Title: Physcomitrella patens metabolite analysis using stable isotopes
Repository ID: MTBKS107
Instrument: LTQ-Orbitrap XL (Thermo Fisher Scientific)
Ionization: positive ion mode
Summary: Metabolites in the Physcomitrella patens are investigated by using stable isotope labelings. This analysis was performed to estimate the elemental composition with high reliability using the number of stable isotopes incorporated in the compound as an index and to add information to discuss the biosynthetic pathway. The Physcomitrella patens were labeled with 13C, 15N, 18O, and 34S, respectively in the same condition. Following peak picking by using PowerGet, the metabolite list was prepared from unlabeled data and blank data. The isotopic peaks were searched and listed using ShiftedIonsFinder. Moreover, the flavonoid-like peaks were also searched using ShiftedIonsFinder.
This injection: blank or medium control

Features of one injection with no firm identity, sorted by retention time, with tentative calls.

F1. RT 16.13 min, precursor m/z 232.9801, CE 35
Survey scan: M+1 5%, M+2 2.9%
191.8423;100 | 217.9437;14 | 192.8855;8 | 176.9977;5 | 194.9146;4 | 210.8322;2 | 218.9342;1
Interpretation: Reads as inorganic or metal-containing ion. This scan alone may not settle the call.

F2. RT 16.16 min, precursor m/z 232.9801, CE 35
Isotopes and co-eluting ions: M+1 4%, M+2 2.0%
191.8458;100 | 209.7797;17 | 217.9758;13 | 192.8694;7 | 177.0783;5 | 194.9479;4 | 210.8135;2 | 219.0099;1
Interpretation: Reads as inorganic or metal-containing ion.

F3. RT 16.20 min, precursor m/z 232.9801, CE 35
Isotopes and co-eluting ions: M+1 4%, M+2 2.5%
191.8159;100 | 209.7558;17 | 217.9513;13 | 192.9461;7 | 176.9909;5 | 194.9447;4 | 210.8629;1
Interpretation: Reads as inorganic or metal-containing ion. This scan alone may not settle the call.

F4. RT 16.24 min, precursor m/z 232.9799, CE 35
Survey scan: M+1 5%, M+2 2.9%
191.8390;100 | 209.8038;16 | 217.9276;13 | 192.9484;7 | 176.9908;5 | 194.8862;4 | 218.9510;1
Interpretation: Reads as inorganic or metal-containing ion. This scan alone may not settle the call.

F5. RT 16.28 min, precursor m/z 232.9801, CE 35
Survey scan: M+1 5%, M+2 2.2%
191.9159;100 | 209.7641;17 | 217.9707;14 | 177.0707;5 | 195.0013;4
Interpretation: Reads as inorganic or metal-containing ion.

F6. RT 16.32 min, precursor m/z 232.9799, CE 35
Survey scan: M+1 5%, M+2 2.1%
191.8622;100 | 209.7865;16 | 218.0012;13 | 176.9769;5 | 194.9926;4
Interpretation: Reads as inorganic or metal-containing ion. This scan alone may not settle the call.

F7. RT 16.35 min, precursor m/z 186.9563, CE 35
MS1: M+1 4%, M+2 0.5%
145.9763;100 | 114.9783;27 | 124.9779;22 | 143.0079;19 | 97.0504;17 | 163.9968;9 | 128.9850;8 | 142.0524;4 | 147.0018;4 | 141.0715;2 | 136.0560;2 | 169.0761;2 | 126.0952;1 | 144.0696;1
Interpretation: Reads as inorganic or metal-containing ion. This scan alone may not settle the call.

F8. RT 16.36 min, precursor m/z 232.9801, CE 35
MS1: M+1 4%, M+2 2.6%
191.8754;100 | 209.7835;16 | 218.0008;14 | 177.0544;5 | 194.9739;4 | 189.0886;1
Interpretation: Reads as inorganic or metal-containing ion.

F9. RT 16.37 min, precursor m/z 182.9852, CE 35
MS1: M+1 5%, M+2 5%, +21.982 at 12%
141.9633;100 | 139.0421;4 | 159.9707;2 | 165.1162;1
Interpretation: Reads as inorganic or metal-containing ion.

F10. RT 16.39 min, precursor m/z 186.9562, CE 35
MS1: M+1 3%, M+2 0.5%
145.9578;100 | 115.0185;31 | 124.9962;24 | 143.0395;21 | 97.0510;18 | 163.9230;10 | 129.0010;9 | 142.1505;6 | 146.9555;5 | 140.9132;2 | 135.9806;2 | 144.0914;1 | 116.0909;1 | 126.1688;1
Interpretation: Reads as inorganic or metal-containing ion. This scan alone may not settle the call.

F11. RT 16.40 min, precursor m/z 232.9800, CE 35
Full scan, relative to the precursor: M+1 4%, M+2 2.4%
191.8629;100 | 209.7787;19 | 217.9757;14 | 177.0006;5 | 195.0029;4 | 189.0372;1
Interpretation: Reads as inorganic or metal-containing ion. This scan alone may not settle the call.

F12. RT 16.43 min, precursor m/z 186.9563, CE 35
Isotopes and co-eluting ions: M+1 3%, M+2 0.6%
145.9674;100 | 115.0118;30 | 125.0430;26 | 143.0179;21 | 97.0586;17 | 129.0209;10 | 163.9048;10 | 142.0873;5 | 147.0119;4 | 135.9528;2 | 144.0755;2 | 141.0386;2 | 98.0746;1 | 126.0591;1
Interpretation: Reads as inorganic or metal-containing ion. This scan alone may not settle the call.

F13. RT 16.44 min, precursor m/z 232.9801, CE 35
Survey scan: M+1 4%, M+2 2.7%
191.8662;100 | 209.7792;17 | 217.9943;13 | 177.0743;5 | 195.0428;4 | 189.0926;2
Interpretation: Reads as inorganic or metal-containing ion. This scan alone may not settle the call.

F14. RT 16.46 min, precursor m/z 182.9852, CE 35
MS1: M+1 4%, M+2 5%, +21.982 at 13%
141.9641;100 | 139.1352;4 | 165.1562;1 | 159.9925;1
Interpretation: Reads as inorganic or metal-containing ion.

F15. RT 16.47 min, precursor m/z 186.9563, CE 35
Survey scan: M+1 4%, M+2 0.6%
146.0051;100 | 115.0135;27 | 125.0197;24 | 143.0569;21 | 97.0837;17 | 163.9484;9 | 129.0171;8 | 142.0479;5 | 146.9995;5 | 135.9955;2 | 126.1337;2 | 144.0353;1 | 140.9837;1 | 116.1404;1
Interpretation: Reads as inorganic or metal-containing ion. This scan alone may not settle the call.

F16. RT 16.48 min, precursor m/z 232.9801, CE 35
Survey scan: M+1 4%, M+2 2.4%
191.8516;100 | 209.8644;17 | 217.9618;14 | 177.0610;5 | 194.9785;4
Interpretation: Reads as inorganic or metal-containing ion.

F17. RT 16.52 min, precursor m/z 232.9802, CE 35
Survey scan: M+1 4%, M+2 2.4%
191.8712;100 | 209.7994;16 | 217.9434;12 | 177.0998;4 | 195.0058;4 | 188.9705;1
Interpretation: Reads as inorganic or metal-containing ion.

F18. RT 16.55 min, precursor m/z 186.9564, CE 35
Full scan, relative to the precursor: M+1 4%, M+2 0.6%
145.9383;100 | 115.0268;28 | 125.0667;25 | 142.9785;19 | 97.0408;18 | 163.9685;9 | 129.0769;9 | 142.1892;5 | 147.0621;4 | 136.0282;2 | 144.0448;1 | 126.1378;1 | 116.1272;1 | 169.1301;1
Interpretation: Reads as inorganic or metal-containing ion. This scan alone may not settle the call.

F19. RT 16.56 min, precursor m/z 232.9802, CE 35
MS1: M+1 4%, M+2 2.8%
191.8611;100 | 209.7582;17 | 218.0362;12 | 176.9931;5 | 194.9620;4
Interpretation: Reads as inorganic or metal-containing ion.

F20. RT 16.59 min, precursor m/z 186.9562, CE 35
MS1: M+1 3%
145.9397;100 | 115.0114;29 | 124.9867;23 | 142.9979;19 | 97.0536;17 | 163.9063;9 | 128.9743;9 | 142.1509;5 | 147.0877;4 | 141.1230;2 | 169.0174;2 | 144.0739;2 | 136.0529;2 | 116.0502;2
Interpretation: Reads as inorganic or metal-containing ion. This scan alone may not settle the call.

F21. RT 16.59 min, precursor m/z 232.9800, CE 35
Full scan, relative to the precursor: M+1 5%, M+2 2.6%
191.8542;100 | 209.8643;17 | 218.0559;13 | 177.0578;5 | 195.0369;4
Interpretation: Reads as inorganic or metal-containing ion.

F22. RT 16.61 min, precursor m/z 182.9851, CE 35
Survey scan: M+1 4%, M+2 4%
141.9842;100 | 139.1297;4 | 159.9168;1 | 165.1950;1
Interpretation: Reads as inorganic or metal-containing ion.

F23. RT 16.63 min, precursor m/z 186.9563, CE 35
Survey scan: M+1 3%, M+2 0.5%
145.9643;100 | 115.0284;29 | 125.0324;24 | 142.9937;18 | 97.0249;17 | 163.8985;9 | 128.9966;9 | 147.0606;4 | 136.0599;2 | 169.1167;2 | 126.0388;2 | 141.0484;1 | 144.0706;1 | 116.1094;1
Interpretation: Reads as inorganic or metal-containing ion. This scan alone may not settle the call.

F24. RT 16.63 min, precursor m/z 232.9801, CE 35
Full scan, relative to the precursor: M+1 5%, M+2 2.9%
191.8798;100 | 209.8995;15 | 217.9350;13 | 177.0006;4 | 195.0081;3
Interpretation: Reads as inorganic or metal-containing ion.

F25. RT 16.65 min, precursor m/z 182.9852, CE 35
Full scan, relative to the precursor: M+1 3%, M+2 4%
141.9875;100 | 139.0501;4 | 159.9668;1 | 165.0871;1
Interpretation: Reads as inorganic or metal-containing ion.

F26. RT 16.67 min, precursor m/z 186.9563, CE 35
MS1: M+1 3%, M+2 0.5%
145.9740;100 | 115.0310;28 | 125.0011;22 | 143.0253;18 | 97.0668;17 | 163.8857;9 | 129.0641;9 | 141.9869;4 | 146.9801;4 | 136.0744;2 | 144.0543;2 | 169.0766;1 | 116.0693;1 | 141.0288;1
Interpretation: Reads as inorganic or metal-containing ion. This scan alone may not settle the call.

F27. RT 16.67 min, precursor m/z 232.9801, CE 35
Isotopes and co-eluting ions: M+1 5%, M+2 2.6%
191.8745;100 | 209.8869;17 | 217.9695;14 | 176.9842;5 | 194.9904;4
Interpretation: Reads as inorganic or metal-containing ion. This scan alone may not settle the call.

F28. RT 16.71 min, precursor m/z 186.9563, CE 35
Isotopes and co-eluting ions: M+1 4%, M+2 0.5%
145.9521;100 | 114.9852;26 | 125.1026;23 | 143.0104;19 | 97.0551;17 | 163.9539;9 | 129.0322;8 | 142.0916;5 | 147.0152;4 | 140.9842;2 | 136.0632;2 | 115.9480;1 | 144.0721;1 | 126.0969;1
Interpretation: Reads as inorganic or metal-containing ion. This scan alone may not settle the call.

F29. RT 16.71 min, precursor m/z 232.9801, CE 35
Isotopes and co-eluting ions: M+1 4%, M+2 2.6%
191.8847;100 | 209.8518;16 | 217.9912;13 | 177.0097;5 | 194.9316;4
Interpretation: Reads as inorganic or metal-containing ion.
